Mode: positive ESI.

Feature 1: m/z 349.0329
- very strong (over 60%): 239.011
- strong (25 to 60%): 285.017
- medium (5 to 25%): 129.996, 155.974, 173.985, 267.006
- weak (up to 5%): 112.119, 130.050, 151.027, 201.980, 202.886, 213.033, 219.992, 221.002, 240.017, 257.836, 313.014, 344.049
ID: Mass differences fit CH2O2 + H2O to 285.017. Candidate ion formulas, none certain: C9H16N2NaO7P2+ (75% of fragment height). Eluted at 0.7 min.

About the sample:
Acquired on: Thermo Fusion
Run details: run type: standard; material: metabolite standards
Project: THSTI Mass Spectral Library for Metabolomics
Tags: metabolomics, standards
Repository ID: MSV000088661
